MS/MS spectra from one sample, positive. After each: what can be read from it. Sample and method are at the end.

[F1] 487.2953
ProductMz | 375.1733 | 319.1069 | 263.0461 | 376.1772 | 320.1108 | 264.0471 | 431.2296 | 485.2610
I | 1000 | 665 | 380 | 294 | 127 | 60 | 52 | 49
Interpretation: Ion formula C29H44O4P+; adduct and structure open. Observed at 451 s.

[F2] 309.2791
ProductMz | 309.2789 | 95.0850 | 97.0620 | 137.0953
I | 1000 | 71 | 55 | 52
label | precursor | C7H11+ | - | C9H13O+ (loss of C11H24O)
Interpretation: Likely formula C20H36O2 ([M+H]+, ion C20H37O2+). Estimated probability 0.74. Observed at 462 s.

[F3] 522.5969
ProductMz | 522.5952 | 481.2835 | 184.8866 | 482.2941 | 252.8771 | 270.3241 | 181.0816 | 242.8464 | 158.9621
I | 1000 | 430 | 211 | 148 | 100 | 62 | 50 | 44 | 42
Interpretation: Ion formula probably C36H76N+. A better scan would help confirm this. Observed at 550 s.

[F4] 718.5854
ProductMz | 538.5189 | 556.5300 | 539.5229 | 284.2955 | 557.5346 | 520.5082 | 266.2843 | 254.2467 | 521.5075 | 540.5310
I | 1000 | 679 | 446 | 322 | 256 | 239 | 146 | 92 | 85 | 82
label | C34H68NO3+ (loss of C6H12O6) | C34H70NO4+ (loss of C6H10O5) | - | - | - | C34H66NO2+ (loss of C6H14O7) | C18H36N+ | C16H32NO+ | C38H65+ (loss of C2H15NO9) | C34H70NO3+ (loss of C6H10O6)
Interpretation: Probably HexCer 34:0;O3, C40H79NO9, as [M+H]+. Estimated probability 0.76. Observed at 561 s.

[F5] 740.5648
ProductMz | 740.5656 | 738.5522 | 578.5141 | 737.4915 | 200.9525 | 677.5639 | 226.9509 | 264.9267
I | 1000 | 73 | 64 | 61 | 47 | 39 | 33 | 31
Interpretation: Ion formula C40H79NNaO9+; adduct and structure open. Another ion of the same compound would help confirm this. Observed at 563 s.

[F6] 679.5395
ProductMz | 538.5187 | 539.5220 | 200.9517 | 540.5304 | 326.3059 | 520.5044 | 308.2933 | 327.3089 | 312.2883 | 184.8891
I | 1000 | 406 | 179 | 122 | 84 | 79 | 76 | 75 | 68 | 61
label | C34H68NO3+ (loss of C2H8NO4P) | - | - | C34H70NO3+ (loss of C2H6NO4P) | - | C34H66NO2+ (loss of C2H10NO5P) | C20H38NO+ | - | C19H38NO2+ | -
Interpretation: Probably PE-Cer 34:0;O3, C36H75N2O7P, as [M+H]+. Estimated probability 0.89. Observed at 565 s.

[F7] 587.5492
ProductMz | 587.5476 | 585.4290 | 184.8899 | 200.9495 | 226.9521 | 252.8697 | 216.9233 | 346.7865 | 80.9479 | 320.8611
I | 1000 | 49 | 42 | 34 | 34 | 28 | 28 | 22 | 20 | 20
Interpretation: Ion formula C36H72N2NaO2+; adduct and structure open. Another ion of the same compound would help confirm this. Observed at 569 s.

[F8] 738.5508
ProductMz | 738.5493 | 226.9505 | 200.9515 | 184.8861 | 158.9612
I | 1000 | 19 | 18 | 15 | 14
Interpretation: Ion formula probably C40H77NNaO9+. A better scan would help confirm this. Observed at 571 s.

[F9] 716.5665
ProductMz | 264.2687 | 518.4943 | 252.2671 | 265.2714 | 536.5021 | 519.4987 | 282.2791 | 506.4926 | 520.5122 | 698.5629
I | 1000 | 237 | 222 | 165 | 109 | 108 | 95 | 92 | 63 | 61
label | C18H34N+ | - | C17H34N+ | - | C34H66NO3+ (loss of C6H12O6) | - | C18H36NO+ | C33H64NO2+ | - | -
Interpretation: Probably HexCer 34:1;O3, C40H77NO9, as [M+H]+. Estimated probability 0.70. Observed at 571 s.

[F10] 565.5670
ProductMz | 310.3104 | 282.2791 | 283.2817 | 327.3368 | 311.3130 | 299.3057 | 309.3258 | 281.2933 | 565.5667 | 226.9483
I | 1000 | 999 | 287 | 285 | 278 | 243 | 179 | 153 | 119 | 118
label | C20H40NO+ | C18H36NO+ | - | C20H43N2O+ | - | C18H39N2O+ | C20H41N2+ | C18H37N2+ | precursor | -
Interpretation: [M+H]+ of C36H72N2O2; probably N-[2-(hexadecanoylamino)ethyl]octadecanamide, CCCCCCCCCCCCCCCCCC(=O)NCCNC(=O)CCCCCCCCCCCCCCC or a near isomer. Estimated probability 0.72. Observed at 572 s.
Chance of each structure for C36H72N2O2 [M+H]+: 0.72 N-[2-(hexadecanoylamino)ethyl]octadecanamide, CCCCCCCCCCCCCCCCCC(=O)NCCNC(=O)CCCCCCCCCCCCCCC; 0.28 other

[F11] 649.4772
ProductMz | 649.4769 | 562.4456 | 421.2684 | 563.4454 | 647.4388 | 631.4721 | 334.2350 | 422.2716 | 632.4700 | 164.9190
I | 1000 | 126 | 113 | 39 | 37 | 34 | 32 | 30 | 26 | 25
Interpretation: Likely formula C35H66N2O7 ([M+Na]+, ion C35H66N2NaO7+). Observed at 581 s.

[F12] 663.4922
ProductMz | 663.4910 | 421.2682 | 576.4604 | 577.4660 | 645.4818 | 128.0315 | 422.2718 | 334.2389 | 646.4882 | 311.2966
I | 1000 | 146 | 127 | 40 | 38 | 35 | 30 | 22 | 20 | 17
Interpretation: Ion formula C36H68N2NaO7+; adduct and structure open. Observed at 590 s.

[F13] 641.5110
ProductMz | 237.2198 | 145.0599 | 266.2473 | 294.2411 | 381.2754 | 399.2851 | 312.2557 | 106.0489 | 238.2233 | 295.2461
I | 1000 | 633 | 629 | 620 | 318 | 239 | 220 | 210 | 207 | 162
label | C16H29O+ | C5H9N2O3+ | C17H32NO+ | C18H32NO2+ | - | C21H39N2O5+ | C21H32N2+• | C3H8NO3+ | - | -
Interpretation: Likely formula C36H68N2O7 ([M+H]+, ion C36H69N2O7+). Class: Carboxylic acids and derivatives. Estimated probability 0.98. Observed at 591 s.
Chance of each structure for C36H68N2O7 [M+H]+: 0.21 Topostin D (D640), CCCCCCCCCCCCCC(CC(=O)NCC(=O)NC(CO)C(=O)O)OC(=O)CCCCCCCCCCCC(C)C; 0.20 CC(C)CCCCCCCCCCCC(=O)OC(CCCCCCCCCCC(C)C)CC(=O)NCC(=O)NC(CO)C(=O)O; 0.13 NAGlySer 15:0/16:0, CCCCCCCCCCCCCCC(=O)OC(CCCCCCCC)CCCCCCC(=O)NCC(=O)NC(CO)C(=O)O; 0.46 other

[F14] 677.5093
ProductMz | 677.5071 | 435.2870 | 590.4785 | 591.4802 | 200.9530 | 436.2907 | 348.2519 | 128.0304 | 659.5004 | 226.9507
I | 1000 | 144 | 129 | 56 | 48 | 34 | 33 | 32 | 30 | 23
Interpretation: Likely formula C37H70N2O7 ([M+Na]+, ion C37H70N2NaO7+). Observed at 602 s.

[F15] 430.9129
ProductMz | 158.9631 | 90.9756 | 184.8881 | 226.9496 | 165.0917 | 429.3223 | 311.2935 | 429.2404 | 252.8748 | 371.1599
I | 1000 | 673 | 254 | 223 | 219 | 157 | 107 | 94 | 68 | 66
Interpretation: Likely salt cluster ion: C6H6O12Na7+. Estimated probability 0.84. Observed at 604 s.

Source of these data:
Sample origin: Mus musculus
Mass spectrometer: maXis
Sample: material: feces; health: healthy; time: day 15; method: C18 reverse phase, positive ESI, Bruker maXis Impact; treatment: Salmonella infection; extract: 50% methanol; sex: male
Dataset: SEED - Mouse Fecal Samples
Tags: mouse, fecal, CMI, SEED
